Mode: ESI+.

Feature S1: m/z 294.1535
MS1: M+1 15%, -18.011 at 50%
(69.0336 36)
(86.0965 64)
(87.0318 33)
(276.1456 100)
C12H24NO7+; most likely C12H23NO7 as [M+H]+. No structure assigned. A better scan would help confirm this. Retention time: 9.9 min. Collision energy 53.

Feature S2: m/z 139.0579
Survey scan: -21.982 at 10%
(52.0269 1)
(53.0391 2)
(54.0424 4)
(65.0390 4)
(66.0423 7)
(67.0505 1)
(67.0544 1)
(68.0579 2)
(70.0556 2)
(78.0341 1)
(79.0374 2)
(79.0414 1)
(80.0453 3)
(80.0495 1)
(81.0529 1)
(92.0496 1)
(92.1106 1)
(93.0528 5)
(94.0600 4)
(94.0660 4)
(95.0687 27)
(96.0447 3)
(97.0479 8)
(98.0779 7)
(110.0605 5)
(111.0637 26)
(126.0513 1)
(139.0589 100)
Ion formula C7H8NO2+; adduct and structure open. What was isolated is the M+1 isotope of that ion. Retention time: 10.1 min. Collision energy 53.

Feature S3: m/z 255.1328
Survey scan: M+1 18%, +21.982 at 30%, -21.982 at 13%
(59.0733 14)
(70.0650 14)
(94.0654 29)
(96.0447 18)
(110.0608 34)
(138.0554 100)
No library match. Ranked ion formulas (unconfirmed): C12H19N2O4+ (100% of fragment height). If C12H19N2O4+: fragment formulas: 138.0554 C7H8NO2+, 110.0608 C6H8NO+, 96.0447 C5H6NO+, 94.0654 C6H8N+. Retention time: 10.2 min. Collision energy 53.

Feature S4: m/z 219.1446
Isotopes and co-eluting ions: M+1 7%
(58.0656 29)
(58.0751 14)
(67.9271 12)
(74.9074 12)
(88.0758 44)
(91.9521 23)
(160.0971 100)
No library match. Ranked ion formulas (unconfirmed): C8H19N4O3+ (59% of fragment height). The first would be C8H18N4O3 as [M+H]+. Retention time: 10.3 min. Collision energy 53.

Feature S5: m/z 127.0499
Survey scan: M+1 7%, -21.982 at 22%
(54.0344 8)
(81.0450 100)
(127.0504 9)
C5H7N2O2+; most likely C5H6N2O2 as [M+H]+. No structure assigned. Retention time: 10.4 min. Collision energy 53.
Ranked candidates for C5H6N2O2 [M+H]+: 4-imidazoleacetic acid, O=C(O)Cc1cnc[nH]1 0.41; 2-(1H-imidazol-2-yl)acetic acid, O=C(O)Cc1ncc[nH]1 0.05; something else 0.54

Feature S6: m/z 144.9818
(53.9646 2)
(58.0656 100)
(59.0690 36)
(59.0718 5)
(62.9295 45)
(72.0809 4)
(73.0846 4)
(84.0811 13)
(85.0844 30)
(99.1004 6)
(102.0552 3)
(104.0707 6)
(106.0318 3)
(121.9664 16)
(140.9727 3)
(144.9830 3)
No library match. Formula: undetermined. The spectrum may be mixed. Retention time: 10.5 min. Collision energy 53.

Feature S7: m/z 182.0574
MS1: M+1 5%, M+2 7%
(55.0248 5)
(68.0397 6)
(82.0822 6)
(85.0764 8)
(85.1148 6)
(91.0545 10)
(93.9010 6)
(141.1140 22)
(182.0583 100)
Ion formula C7H13KNO2+; adduct and structure open. Another ion of the same compound would help confirm this. Retention time: 10.6 min. Collision energy 53.

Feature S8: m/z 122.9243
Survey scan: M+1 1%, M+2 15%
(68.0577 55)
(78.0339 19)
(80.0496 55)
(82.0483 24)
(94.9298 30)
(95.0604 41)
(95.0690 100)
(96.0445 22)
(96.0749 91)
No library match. Formula: undetermined. Mass differences fit CO to 94.9298. Retention time: 10.6 min. Collision energy 53.

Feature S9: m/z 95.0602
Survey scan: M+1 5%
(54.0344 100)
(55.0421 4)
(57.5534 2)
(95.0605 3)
Ion formula C5H7N2+; adduct and structure open. Retention time: 10.7 min. Collision energy 53.

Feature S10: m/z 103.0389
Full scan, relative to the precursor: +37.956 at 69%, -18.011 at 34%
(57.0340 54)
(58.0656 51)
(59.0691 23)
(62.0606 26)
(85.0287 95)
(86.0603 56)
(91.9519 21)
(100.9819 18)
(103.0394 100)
C4H7O3+; most likely C4H6O3 as [M+H]+. No structure assigned. Retention time: 10.8 min. Collision energy 53.

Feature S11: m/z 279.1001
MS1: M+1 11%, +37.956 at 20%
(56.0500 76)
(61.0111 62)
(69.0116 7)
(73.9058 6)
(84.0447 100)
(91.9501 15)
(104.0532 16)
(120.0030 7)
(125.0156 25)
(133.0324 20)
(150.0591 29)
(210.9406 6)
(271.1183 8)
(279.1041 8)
[M+H]+ of C10H18N2O5S; probably gamma-Glutamylmethionine, CSCCC(NC(=O)CCC(N)C(=O)O)C(=O)O or a near isomer. Retention time: 10.9 min. Collision energy 53.
Ranked candidates for C10H18N2O5S [M+H]+: gamma-Glutamylmethionine, CSCCC(NC(=O)CCC(N)C(=O)O)C(=O)O 0.37; something else 0.63

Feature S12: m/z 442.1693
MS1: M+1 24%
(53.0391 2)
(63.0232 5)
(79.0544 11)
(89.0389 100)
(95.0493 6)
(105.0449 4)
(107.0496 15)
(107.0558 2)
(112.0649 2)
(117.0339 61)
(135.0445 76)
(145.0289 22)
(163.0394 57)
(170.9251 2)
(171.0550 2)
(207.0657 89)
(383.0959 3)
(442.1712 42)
C20H28NO10+; most likely C20H28NO10 as [M]+. No structure assigned. Retention time: 10.9 min. Collision energy 53.
Ranked candidates for C20H28NO10 [M]+: C[N+](C)(C)CCOC(=O)C=Cc1ccc(OC2OC(C(=O)O)C(O)C(O)C2O)c(O)c1 (in silico) 0.14; C[N+](C)(C)CCOC(=O)C=Cc1ccc(O)c(OC2OC(C(=O)O)C(O)C(O)C2O)c1 (in silico) 0.06; something else 0.80

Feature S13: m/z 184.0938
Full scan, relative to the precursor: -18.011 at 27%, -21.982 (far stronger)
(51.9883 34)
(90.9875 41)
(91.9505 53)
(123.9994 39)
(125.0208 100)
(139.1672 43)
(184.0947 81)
Ion formula C7H15NNaO3+; adduct and structure open. Another ion of the same compound would help confirm this. Much of the strong signal is not assigned to this ion. Retention time: 10.9 min. Collision energy 53.

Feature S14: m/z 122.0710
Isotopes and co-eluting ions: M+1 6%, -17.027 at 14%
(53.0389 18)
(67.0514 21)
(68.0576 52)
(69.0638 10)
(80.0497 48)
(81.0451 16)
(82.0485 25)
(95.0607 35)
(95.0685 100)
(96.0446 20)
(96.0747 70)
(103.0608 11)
Ion formula probably C6H8N3+. May be an in-source fragment. Much of the strong signal is not assigned to this ion. Retention time: 11.0 min. Collision energy 53.

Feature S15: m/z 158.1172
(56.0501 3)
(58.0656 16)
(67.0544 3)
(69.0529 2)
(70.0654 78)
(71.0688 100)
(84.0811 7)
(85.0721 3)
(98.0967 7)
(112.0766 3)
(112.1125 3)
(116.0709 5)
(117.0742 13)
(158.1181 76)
C8H16NO2+; most likely C8H15NO2 as [M+H]+. No structure assigned. The spectrum may be mixed. Retention time: 11.0 min. Collision energy 53.

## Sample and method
Organism: Rattus norvegicus
Mass spectrometer: Thermo Q Exactive Orbitrap
Time: 3 weeks treatment
Treatment: fluoxetine
Dose: 15 mg/kg/day
Material: serum
Health: control (group housed)
Sample: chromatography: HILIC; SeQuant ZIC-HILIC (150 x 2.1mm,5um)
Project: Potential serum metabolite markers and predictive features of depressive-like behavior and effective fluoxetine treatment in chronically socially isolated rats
